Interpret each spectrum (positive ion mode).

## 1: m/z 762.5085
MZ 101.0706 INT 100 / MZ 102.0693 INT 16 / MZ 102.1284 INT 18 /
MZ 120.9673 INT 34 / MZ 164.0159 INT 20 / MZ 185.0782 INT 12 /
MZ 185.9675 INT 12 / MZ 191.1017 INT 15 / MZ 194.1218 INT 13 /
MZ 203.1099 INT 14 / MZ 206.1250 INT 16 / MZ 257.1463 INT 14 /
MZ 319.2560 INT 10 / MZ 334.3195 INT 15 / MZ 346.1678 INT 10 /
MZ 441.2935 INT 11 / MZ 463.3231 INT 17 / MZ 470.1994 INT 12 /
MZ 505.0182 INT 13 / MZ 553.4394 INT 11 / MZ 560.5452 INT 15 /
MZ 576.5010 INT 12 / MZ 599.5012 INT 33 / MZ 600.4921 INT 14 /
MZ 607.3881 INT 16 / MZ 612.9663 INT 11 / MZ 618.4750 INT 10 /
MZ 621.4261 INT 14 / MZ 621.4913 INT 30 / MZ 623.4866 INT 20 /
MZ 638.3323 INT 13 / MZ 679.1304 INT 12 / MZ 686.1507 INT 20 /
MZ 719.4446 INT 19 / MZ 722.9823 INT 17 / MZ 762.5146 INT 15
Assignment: Ion formula probably C41H74NNaO8P+. This scan alone may not settle the call. Elutes at 10.3 min.

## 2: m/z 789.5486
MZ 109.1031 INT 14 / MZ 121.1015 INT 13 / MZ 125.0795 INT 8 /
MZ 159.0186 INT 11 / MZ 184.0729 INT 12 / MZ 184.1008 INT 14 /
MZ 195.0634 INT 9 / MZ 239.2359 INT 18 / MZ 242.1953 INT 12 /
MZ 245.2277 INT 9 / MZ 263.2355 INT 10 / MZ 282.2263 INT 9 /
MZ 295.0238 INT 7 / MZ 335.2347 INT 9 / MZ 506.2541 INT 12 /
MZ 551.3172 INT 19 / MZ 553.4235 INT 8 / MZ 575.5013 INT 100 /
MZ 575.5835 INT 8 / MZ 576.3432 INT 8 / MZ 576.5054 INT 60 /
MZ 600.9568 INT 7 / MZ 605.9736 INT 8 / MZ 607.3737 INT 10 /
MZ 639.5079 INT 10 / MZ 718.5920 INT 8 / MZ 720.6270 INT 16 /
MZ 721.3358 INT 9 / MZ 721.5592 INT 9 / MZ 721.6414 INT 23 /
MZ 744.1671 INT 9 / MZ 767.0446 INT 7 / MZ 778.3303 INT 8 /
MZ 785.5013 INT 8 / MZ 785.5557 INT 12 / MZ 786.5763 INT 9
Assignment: Ion formula probably C42H79NO10P+. What was isolated is the M+1 isotope of that ion. (p = 0.58). Elutes at 10.5 min.

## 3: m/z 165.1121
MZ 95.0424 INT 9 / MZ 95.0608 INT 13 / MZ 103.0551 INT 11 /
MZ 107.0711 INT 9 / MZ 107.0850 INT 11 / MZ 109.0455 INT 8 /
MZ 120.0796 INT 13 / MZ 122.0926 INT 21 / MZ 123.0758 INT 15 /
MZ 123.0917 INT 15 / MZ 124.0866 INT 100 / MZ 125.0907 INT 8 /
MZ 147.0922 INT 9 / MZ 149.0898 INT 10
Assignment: Ranked ion formulas (unconfirmed): C8H13N4+ (51% of fragment height). Small ions: 123.0917 C7H11N2+, 95.0608 C5H7N2+. Elutes at 12.2 min.

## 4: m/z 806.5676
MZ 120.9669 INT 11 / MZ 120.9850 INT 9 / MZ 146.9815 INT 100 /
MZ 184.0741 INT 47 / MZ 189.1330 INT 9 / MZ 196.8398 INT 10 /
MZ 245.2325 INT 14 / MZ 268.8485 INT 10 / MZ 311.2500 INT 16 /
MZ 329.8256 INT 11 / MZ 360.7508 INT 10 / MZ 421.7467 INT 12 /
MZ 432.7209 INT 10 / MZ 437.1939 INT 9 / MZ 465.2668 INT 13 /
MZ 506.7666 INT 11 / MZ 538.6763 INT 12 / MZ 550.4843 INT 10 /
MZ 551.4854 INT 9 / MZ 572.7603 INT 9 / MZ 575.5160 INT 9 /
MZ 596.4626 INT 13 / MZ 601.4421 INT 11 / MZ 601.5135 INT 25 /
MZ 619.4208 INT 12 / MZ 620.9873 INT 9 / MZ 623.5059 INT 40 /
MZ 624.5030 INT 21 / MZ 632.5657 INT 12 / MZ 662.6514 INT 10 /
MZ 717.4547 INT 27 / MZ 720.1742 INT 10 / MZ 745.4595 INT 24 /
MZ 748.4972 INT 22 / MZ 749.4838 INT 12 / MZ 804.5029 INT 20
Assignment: Ion formula probably C46H81NO8P+. Much of the strong signal is not assigned to this ion. Elutes at 12.3 min.

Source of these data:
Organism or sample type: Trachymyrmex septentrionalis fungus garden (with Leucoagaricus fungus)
Acquired on: maXis
Latitude and longitude as deposited: 33.08 N, 81.77 W
Setting: Georgia (colony collection site)
Material: fungus garden
Health: healthy
Extract: dichloromethane-methanol 2:1
Method: UPLC C18 reversed phase, maXis Q-TOF, ESI positive
Dataset: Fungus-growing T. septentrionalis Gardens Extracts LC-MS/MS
